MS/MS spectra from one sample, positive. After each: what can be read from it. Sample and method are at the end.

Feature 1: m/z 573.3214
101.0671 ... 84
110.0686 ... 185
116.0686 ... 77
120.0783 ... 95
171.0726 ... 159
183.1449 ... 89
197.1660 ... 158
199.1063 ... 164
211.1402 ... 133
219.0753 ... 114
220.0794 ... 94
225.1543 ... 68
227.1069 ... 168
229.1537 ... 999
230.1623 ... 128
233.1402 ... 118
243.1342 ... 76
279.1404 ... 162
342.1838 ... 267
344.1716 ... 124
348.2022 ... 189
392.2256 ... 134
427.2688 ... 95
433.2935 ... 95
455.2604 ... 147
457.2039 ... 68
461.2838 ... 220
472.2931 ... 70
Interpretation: Best ion formula, uncertain: C25H45N6O9+. (p = 0.51). tR 331 s.
Peak formulas, by exact mass: 457.2039 = C18H29N6O8+; 433.2935 = C22H37N6O3+; 344.1716 = C16H26NO7+; 342.1838 = C12H28N3O8+; 230.1623 = C14H20N3+; 229.1537 = C11H21N2O3+; 225.1543 = C7H21N4O4+; 220.0794 = C8H14NO6+; 219.0753 = C11H11N2O3+; 211.1402 = C6H19N4O4+; 199.1063 = C9H15N2O3+

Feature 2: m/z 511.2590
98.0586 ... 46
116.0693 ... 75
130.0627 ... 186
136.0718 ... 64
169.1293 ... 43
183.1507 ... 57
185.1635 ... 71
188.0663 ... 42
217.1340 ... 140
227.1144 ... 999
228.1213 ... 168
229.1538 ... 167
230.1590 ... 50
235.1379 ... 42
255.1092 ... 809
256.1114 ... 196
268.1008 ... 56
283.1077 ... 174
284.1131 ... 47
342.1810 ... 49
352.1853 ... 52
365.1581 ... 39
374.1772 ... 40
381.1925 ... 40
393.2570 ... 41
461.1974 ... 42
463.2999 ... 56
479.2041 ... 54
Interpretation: Ion C27H35N4O6+, likely [M+H]+ of C27H34N4O6; structure open. (p = 0.89). tR 328 s.
Peak formulas, by exact mass: 352.1853 = C17H26N3O5+; 283.1077 = C16H15N2O3+; 235.1379 = C8H19N4O4+; 229.1538 = C11H21N2O3+; 228.1213 = C11H18NO4+; 217.1340 = C13H17N2O+; 188.0663 = C6H10N3O4+; 185.1635 = C10H21N2O+; 136.0718 = C3H10N3O3+; 116.0693 = C5H10NO2+; 98.0586 = C5H8NO+

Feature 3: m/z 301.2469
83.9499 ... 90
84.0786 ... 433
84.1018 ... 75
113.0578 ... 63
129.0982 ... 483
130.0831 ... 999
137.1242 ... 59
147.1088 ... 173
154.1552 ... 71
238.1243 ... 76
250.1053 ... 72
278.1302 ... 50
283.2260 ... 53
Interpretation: The ion is C16H33N2O3+. A better scan would help confirm this. Much of the strong signal is not assigned to this ion. tR 319 s.

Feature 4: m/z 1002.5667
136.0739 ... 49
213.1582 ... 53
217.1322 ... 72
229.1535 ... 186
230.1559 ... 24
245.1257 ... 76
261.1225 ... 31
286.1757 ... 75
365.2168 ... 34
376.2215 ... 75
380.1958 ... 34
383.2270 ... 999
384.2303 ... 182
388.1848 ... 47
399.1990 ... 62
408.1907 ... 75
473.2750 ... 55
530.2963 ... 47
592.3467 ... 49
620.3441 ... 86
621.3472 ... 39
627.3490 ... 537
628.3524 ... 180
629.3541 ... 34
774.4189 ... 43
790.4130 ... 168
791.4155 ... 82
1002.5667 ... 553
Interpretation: Ion C52H76N9O11+, likely [M+H]+ of C52H75N9O11; structure open. (p = 0.88). tR 315 s.
Peak formulas, by exact mass: 1002.5667 = precursor; 229.1535 = C11H21N2O3+; 217.1322 = C13H17N2O+; 213.1582 = C11H21N2O2+

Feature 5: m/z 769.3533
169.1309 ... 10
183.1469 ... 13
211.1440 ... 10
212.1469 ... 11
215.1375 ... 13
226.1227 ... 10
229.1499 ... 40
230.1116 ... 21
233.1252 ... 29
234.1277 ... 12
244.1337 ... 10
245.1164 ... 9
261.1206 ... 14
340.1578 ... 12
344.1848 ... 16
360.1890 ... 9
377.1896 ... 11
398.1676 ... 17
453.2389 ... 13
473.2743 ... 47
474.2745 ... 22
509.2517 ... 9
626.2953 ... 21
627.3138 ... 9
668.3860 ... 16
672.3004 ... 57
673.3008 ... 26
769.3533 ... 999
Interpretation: Ion C39H50N6NaO9+, likely [M+Na]+ of C39H50N6O9; structure open. This ion alone may not settle the call. (p = 0.89). tR 318 s.
Peak formulas, by exact mass: 769.3533 = precursor; 245.1164 = C15H17O3+; 244.1337 = C15H18NO2+; 229.1499 = C9H22N2NaO3+; 226.1227 = C15H16NO+; 215.1375 = C10H19N2O3+; 212.1469 = C7H19N5NaO+; 169.1309 = C7H18N2NaO+

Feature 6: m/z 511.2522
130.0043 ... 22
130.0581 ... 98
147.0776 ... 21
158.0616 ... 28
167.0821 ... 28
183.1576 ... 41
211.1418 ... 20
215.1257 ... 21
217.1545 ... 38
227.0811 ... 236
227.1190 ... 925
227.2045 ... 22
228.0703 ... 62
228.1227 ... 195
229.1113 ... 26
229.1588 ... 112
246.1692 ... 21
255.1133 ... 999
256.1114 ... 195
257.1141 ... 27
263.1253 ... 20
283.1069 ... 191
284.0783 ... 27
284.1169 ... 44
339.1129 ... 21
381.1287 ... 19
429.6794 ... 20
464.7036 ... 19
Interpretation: Ion C27H35N4O6+, likely [M+H]+ of C27H34N4O6; structure open. A better scan would help confirm this. (p = 0.86). tR 325 s.
Peak formulas, by exact mass: 283.1069 = C16H15N2O3+; 256.1114 = C19H14N+; 229.1588 = C16H21O+; 227.0811 = C13H11N2O2+

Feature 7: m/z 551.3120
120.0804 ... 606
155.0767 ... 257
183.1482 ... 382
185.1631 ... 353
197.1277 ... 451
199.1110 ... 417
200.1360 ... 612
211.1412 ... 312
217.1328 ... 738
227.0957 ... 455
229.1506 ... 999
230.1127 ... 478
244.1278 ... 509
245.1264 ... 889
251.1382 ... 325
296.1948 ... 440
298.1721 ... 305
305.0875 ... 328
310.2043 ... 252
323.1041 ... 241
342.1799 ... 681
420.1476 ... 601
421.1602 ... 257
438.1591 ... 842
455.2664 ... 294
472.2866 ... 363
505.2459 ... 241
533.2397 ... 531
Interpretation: Small ions: 120.0804 C8H10N+. Commonly read as 120.0804 (phenylalanine immonium), though other structures fit. tR 323 s.

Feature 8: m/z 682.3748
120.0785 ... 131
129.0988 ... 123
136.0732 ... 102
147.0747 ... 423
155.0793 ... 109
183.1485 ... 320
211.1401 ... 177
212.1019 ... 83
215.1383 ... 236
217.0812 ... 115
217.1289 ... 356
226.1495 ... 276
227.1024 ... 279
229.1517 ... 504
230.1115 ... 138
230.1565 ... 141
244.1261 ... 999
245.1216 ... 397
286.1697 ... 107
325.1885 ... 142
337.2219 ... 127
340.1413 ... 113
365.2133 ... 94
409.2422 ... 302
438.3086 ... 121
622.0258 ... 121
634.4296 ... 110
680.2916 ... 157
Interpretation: Small ions: 147.0747 C5H11N2O3+. tR 313 s.

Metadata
Source: Staphylococcus aureus
Instrument: impact
Sample metadata: strain: LAC; method: positive polarity, MS2; medium: CA-MHB; time: 2.0 h
Dataset: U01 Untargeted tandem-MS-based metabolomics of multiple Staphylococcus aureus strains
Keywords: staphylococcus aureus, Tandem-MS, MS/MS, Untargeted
